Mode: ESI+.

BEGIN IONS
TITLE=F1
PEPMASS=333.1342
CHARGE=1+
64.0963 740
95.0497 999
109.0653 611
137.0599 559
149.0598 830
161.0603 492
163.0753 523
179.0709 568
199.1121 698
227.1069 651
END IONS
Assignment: Fragments with one fitting formula: 109.0653 C7H9O+, 95.0497 C6H7O+. Elutes at 1.7 min.

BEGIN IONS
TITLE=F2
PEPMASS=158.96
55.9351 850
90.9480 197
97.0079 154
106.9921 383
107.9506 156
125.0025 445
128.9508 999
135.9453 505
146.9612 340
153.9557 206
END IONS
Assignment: Likely inorganic or metal-containing ion. (p = 0.80). Elutes at 2.2 min.

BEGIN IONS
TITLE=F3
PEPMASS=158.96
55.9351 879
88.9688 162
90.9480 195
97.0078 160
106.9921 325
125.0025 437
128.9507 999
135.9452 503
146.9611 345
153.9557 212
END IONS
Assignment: Likely inorganic or metal-containing ion. (p = 0.80). Elutes at 1.8 min.

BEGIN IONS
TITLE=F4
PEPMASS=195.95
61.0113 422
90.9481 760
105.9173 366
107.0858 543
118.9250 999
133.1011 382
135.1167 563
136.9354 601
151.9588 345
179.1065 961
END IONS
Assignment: Likely iron adduct ion: FeC4H4N4S+. (p = 0.97). Elutes at 2.1 min.

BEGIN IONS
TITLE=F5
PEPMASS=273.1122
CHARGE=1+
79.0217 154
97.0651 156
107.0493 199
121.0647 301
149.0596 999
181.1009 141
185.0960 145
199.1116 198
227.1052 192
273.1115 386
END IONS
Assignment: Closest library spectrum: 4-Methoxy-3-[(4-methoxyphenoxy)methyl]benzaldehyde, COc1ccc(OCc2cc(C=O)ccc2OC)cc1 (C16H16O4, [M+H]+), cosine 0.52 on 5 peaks; too weak to name it. Fragments with one fitting formula: 121.0647 C8H9O+, 107.0493 C7H7O+, 97.0651 C6H9O+. Elutes at 2.0 min.

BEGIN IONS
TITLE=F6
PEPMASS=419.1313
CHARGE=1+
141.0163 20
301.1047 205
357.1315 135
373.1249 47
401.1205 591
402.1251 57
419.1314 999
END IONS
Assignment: Not annotated. Elutes at 1.9 min.

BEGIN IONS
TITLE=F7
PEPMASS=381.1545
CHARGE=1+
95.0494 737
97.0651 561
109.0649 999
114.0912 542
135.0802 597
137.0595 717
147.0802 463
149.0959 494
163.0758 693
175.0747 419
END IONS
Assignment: Fragments with one fitting formula: 149.0959 C10H13O+, 135.0802 C9H11O+, 114.0912 C6H12NO+, 109.0649 C7H9O+, 97.0651 C6H9O+, 95.0494 C6H7O+. Elutes at 2.2 min.

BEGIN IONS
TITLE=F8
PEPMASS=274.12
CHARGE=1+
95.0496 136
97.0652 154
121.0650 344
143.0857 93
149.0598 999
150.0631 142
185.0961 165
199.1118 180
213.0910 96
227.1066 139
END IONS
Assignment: Likely calcium adduct ion: CaC10H22N2O4+. (p = 0.50). Elutes at 1.7 min.

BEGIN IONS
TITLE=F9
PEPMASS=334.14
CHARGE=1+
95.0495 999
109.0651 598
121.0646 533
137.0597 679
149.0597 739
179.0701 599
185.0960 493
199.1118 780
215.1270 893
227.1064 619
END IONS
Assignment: Fragments with one fitting formula: 121.0646 C8H9O+, 109.0651 C7H9O+, 95.0495 C6H7O+. Elutes at 1.8 min.

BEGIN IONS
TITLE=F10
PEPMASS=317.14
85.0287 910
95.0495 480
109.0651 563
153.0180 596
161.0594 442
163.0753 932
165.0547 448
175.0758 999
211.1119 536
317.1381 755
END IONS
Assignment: Likely calcium adduct ion: CaC15H26O3Na+. (p = 0.61). Elutes at 2.2 min.

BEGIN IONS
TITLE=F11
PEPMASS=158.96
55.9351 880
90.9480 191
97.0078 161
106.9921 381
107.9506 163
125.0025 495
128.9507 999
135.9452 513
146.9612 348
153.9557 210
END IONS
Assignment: Likely inorganic or metal-containing ion. (p = 0.80). Elutes at 2.2 min.

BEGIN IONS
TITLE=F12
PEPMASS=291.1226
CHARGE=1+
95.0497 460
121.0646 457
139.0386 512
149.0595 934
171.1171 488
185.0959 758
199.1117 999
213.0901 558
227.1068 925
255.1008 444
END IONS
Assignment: Fragments with one fitting formula: 171.1171 C13H15+, 121.0646 C8H9O+, 95.0497 C6H7O+. Elutes at 1.8 min.

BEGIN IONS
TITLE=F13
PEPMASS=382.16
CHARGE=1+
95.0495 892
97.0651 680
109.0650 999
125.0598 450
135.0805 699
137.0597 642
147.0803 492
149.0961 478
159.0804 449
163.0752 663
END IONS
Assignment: Fragments with one fitting formula: 149.0961 C10H13O+, 135.0805 C9H11O+, 125.0598 C7H9O2+, 109.0650 C7H9O+, 97.0651 C6H9O+, 95.0495 C6H7O+. Elutes at 2.1 min.

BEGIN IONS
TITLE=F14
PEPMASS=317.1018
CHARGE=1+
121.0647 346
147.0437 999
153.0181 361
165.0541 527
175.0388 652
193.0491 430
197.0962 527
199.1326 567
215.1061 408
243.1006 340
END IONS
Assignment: Fragments with one fitting formula: 121.0647 C8H9O+. Elutes at 1.9 min.

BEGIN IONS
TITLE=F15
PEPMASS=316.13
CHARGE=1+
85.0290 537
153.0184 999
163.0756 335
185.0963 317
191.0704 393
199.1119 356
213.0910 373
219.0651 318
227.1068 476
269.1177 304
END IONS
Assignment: Likely calcium adduct ion: CaC12H24N2O5+. (p = 0.57). Elutes at 1.8 min.

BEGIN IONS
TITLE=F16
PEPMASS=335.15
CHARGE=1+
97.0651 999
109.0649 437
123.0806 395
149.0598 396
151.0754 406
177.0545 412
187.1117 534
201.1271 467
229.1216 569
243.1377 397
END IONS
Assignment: Fragments with one fitting formula: 123.0806 C8H11O+, 109.0649 C7H9O+, 97.0651 C6H9O+. Elutes at 2.0 min.

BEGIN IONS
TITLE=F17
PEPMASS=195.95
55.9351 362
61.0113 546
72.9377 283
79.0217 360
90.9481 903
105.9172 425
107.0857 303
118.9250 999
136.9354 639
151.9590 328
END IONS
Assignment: Likely inorganic or metal-containing ion. (p = 0.80). Elutes at 2.2 min.

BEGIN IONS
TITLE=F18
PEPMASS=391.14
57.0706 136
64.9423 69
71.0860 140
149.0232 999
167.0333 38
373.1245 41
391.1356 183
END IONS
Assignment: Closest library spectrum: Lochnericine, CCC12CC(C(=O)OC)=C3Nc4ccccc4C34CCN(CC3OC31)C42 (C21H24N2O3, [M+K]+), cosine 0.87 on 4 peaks; too weak to name it. Fragments with one fitting formula: 71.0860 C5H11+. Elutes at 1.8 min.

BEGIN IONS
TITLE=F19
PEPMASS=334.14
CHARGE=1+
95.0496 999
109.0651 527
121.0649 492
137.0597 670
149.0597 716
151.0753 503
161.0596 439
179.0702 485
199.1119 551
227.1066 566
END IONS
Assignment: Fragments with one fitting formula: 121.0649 C8H9O+, 109.0651 C7H9O+, 95.0496 C6H7O+. Elutes at 1.8 min.

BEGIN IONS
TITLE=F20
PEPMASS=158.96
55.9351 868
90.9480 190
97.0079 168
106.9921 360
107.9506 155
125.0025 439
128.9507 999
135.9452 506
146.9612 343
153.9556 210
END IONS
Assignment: Likely inorganic or metal-containing ion. (p = 0.80). Elutes at 2.1 min.

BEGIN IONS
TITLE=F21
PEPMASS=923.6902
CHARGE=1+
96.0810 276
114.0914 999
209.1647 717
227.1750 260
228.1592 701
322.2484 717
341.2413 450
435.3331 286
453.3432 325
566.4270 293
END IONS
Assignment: Fragments with one fitting formula: 114.0914 C6H12NO+, 96.0810 C6H10N+. Elutes at 2.2 min.

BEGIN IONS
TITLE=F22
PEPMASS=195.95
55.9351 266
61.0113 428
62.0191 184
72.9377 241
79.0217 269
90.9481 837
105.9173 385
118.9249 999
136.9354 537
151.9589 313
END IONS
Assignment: Likely inorganic or metal-containing ion. (p = 0.80). Elutes at 1.8 min.

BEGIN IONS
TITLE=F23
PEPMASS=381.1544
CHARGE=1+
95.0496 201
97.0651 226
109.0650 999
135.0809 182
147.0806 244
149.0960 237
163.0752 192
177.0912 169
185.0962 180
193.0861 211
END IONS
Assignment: Fragments with one fitting formula: 149.0960 C10H13O+, 135.0809 C9H11O+, 109.0650 C7H9O+, 97.0651 C6H9O+, 95.0496 C6H7O+. Elutes at 2.0 min.

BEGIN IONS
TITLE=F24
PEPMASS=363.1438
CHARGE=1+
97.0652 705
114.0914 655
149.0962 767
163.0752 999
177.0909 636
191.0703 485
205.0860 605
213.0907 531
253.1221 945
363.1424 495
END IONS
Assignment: Fragments with one fitting formula: 149.0962 C10H13O+, 114.0914 C6H12NO+, 97.0652 C6H9O+. Elutes at 2.0 min.

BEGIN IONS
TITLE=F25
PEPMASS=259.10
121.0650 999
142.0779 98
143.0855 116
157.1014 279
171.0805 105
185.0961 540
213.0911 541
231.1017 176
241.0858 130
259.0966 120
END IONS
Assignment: Fragments with one fitting formula: 157.1014 C12H13+, 143.0855 C11H11+, 121.0650 C8H9O+. Elutes at 1.8 min.

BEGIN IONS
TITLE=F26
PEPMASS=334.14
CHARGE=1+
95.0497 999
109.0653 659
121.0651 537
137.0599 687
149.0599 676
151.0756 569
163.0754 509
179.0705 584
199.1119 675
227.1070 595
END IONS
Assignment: Fragments with one fitting formula: 151.0756 C9H11O2+, 121.0651 C8H9O+, 109.0653 C7H9O+, 95.0497 C6H7O+. Elutes at 1.7 min.

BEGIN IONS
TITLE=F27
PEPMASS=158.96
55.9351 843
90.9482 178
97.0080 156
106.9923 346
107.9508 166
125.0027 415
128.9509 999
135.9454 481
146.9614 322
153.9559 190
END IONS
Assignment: Likely inorganic or metal-containing ion. (p = 0.80). Elutes at 1.8 min.

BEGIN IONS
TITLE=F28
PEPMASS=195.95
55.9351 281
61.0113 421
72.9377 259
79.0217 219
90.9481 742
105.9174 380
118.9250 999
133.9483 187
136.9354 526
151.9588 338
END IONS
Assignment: Likely inorganic or metal-containing ion. (p = 0.80). Elutes at 1.9 min.

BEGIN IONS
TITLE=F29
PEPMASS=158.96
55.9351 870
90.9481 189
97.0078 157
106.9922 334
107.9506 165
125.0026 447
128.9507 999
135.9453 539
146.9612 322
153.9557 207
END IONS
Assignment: Likely inorganic or metal-containing ion. (p = 0.80). Elutes at 1.9 min.

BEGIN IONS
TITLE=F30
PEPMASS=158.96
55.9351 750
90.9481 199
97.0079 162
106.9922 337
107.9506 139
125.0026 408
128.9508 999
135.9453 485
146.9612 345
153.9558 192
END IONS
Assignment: Likely inorganic or metal-containing ion. (p = 0.80). Elutes at 2.0 min.

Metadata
Organism or sample type: Euphorbiaceae
Instrument: Q-Exactive Plus
Preparation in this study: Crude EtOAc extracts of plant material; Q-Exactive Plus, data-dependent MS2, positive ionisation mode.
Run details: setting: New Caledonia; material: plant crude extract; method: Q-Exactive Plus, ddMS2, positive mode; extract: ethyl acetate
Dataset: New Caledonian Euphorbiaceae part1
Repository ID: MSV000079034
